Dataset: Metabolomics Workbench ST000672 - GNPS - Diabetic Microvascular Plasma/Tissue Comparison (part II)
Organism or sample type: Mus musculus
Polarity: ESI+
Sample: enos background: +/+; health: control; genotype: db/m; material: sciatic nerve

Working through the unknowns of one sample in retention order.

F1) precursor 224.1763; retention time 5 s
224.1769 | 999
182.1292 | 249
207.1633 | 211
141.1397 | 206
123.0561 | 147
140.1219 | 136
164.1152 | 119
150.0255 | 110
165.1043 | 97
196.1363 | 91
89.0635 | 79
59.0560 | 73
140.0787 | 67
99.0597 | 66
Losses from the precursor: C3H6 to 182.1292, C3H9N to 165.1043. By mass alone: 141.1397 C8H17N2+.

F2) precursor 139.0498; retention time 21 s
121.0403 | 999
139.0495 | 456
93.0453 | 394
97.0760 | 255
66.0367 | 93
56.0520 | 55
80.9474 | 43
Best ion formula, uncertain: C6H7N2O2+. The call may need more than this one scan. Estimated probability 0.58.
Chance of each structure for C6H6N2O2 [M+H]+: Urocanic acid, O=C(O)C=Cc1cnc[nH]1: 0.30; 2-aminonicotinic acid, Nc1ncccc1C(=O)O: 0.05; other: 0.65

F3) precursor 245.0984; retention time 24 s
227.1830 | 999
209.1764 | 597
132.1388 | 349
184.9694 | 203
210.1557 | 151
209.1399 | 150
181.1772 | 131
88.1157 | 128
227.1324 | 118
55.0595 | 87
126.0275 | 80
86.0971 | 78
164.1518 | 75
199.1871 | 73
No annotation.

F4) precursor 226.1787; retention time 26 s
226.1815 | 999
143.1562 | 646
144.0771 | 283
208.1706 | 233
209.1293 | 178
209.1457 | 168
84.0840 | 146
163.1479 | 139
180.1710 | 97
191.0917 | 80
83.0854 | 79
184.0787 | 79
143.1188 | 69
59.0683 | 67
Best ion formula, uncertain: C13H24NO2+. The call may need more than this one scan.

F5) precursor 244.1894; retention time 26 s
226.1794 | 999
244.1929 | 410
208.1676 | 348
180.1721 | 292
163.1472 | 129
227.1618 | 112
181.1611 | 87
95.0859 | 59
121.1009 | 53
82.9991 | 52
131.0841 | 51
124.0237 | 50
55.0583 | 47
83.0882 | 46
Losses from the precursor: H2O to 226.1794. By mass alone: 95.0859 C7H11+.

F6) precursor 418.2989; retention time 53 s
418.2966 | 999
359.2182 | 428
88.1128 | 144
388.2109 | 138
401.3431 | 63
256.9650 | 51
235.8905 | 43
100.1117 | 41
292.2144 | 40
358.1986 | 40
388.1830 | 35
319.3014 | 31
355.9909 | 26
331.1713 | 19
By mass alone: 100.1117 C6H14N+, 88.1128 C5H14N+.

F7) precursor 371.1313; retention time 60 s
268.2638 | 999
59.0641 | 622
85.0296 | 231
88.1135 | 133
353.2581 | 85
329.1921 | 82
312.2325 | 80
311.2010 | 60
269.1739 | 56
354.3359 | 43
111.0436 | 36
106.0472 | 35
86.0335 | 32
By mass alone: 88.1135 C5H14N+, 85.0296 C4H5O2+.

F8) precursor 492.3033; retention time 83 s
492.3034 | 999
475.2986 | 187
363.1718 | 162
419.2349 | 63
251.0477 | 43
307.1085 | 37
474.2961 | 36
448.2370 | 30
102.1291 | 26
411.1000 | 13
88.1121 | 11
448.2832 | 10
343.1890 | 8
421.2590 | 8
Losses from the precursor: H2O to 474.2961. By mass alone: 102.1291 C6H16N+, 88.1121 C5H14N+.

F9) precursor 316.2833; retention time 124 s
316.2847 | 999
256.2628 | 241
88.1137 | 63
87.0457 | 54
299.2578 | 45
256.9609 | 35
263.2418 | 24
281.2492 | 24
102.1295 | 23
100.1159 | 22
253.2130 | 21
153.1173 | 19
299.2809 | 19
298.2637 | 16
Fragment formulas: 299.2578 C18H35O3+, 281.2492 C18H33O2+, 256.2628 C16H34NO+. Best ion formula, uncertain: C18H38NO3+. Estimated probability 0.84.
Chance of each structure for C18H34O3 [M+NH4]+: FA 18:1+1O, CCCCCCCCC1OC1CCCCCCCC(=O)O: 0.11; 12-Oxooctadecanoic acid, CCCCCCC(=O)CCCCCCCCCCC(=O)O: 0.05; other: 0.84

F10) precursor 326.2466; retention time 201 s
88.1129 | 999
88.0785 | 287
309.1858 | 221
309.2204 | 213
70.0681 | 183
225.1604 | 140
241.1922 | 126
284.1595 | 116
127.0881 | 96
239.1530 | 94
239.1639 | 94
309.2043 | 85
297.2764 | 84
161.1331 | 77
Candidate ion formulas, none certain: C22H32NO+ (24% of fragment height). Losses from the precursor: NH3 to 309.2204. By mass alone: 161.1331 C12H17+, 127.0881 C6H11N2O+, 88.1129 C5H14N+.

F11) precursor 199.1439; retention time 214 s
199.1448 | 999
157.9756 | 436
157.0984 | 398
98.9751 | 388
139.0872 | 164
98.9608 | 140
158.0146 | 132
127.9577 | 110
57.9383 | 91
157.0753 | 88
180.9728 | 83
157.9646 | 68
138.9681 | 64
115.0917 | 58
Best ion formula, uncertain: C10H19N2O2+. The call may need more than this one scan.

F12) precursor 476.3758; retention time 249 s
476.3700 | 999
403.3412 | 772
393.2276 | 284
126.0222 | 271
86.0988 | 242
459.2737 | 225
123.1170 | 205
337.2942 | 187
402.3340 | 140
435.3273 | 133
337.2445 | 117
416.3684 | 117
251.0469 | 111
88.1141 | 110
By mass alone: 123.1170 C9H15+.

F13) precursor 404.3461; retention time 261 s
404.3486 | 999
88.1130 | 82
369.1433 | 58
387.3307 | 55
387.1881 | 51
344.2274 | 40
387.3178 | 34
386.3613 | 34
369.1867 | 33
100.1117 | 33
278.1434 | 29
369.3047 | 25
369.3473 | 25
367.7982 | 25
By mass alone: 100.1117 C6H14N+, 88.1130 C5H14N+.

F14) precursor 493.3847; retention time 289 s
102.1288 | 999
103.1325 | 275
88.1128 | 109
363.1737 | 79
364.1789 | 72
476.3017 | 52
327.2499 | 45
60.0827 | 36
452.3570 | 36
Candidate ion formulas, none certain: C25H53N2O7+ (41% of fragment height). By mass alone: 102.1288 C6H16N+, 88.1128 C5H14N+.

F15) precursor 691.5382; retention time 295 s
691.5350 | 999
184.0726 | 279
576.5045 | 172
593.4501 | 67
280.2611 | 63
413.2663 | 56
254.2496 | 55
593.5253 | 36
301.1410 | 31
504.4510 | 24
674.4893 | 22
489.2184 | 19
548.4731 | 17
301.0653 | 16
Candidate ion formulas, none certain: C37H76N2O7P+ (73% of fragment height).

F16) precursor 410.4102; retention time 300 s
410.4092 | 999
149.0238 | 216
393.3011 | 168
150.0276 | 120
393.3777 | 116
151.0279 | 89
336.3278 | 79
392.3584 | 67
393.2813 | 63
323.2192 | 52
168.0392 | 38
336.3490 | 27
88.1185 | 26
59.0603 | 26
By mass alone: 59.0603 C2H7N2+.

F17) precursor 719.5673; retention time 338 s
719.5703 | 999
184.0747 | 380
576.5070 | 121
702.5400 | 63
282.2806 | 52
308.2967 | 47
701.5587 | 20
Assigned ions: 282.2806 C18H36NO+, 184.0747 C5H15NO4P+. Best ion formula, uncertain: C39H80N2O7P+. Estimated probability 0.65.

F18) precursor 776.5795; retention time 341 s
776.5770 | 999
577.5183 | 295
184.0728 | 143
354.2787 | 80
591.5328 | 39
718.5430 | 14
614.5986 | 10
Main product ions: 577.5183 C37H69O4+, 184.0728 C5H15NO4P+. Best ion formula, uncertain: C42H83NO9P+. Estimated probability 0.56.

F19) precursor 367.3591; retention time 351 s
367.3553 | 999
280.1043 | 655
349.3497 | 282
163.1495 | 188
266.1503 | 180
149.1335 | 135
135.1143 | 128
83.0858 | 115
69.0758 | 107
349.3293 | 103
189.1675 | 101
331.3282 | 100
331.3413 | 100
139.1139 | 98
Losses from the precursor: H2O to 349.3497. By mass alone: 163.1495 C12H19+, 149.1335 C11H17+, 83.0858 C6H11+.

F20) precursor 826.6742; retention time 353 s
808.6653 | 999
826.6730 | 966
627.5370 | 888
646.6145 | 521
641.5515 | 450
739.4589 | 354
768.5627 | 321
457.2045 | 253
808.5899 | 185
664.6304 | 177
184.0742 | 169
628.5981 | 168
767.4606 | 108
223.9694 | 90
Losses from the precursor: H2O to 808.6653, C6H12O6 to 646.6145.

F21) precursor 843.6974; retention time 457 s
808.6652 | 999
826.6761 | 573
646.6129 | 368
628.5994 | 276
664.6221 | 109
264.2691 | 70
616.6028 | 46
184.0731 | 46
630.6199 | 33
Losses from the precursor: NH3 to 826.6761, H2O + NH3 to 808.6652.

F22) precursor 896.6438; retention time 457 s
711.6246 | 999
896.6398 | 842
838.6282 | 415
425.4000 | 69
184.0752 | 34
Best ion formula, uncertain: C50H91NO10P+. Class: Glycerophospholipids. Estimated probability 0.87.

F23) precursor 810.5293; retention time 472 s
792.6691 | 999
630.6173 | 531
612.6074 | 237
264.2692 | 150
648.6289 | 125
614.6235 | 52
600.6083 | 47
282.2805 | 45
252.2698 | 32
Best ion formula, uncertain: C44H77NO10P+. The call may need more than this one scan. Some main peaks are unassigned, so the spectrum may be mixed.

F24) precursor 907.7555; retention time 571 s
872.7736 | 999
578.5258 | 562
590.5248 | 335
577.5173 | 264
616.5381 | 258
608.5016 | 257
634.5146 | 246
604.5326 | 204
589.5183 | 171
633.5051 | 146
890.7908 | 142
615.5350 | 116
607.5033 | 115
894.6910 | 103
Best ion formula, uncertain: C57H99N2O6+. Another ion of the same compound would help confirm this. Estimated probability 0.62.

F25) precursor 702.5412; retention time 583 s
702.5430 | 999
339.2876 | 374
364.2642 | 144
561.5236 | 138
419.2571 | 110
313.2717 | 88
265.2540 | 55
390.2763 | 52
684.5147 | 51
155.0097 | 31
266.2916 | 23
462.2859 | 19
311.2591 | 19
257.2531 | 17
The ion is C39H77NO7P+. Class: Glycerophospholipids. Estimated probability 1.00.

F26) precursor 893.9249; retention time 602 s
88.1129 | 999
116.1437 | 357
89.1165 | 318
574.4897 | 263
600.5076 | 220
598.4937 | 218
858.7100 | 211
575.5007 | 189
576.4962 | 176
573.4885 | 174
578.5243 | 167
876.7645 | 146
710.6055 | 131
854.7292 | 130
By mass alone: 116.1437 C7H18N+, 88.1129 C5H14N+.

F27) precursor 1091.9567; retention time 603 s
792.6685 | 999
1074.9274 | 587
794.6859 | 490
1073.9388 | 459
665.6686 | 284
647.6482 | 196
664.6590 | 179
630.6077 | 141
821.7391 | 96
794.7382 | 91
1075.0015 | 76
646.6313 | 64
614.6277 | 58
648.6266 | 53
Best ion formula, uncertain: C66H127N2O9+. Another ion of the same compound would help confirm this. Estimated probability 0.75.

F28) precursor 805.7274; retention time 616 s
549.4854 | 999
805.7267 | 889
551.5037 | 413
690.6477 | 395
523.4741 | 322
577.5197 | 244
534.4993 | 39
The ion is C51H97O6+. Another ion of the same compound would help confirm this.

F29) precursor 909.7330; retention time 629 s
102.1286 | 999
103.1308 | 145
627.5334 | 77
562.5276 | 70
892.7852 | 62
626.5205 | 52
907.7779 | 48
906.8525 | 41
The ion is C56H102KO6+. Another ion of the same compound would help confirm this.
